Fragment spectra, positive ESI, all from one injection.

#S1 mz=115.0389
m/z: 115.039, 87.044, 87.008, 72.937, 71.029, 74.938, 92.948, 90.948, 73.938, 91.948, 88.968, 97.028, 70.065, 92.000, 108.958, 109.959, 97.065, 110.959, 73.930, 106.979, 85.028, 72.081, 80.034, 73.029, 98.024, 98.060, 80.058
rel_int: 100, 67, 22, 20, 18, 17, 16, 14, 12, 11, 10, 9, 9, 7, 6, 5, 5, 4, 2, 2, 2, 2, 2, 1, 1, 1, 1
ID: Losses from the precursor: H2O to 97.028, CO to 87.044, C2H4 to 87.008. Fragments with one fitting formula: 97.028 C5H5O2+, 87.044 C4H7O2+, 87.008 C3H3O3+. Formula: undetermined. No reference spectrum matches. Retention time: 15.9 min.

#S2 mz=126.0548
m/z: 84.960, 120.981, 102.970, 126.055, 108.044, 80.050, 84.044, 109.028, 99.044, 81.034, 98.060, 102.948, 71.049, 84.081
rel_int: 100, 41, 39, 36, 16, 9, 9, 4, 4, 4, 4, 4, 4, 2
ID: Likely formula C6H7NO2 ([M+H]+, ion C6H8NO2+). Much of the strong signal is not assigned to this ion. Retention time: 16.0 min.

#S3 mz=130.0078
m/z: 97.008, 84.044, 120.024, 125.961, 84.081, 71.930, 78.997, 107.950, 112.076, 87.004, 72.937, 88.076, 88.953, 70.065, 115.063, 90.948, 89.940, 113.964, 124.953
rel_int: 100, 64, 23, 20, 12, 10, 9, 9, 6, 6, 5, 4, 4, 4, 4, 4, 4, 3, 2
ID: Reads as aluminium adduct ion (AlC3H5NO3+). Estimated probability 0.52. Retention time: 16.0 min.

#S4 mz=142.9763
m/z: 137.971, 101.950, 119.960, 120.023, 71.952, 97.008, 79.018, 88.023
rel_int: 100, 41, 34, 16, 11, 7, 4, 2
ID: Reads as inorganic or metal-containing ion. Estimated probability 0.80. Retention time: 16.0 min.

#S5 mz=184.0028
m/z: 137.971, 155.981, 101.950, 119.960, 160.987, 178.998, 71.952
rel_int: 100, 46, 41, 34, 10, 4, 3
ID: Reads as inorganic or metal-containing ion. Estimated probability 0.80. Retention time: 16.0 min.

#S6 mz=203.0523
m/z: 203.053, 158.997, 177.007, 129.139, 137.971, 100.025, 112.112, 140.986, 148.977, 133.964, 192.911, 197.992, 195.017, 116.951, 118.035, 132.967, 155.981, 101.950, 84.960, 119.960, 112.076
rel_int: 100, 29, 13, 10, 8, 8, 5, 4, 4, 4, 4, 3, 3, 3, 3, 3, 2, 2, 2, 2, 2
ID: Formula: undetermined. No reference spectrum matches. Retention time: 16.0 min.

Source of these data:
Organism: Solanum lycopersicum
Instrument: Q Exactive
Sample: extract: methanol-water (1:1); material: Seedling; method: Scherzo column, positive ESI, Q Exactive; time: 48h
Title: Tomato Endophyte Positive Mode
Tags: Tomato, Endophyte
Repository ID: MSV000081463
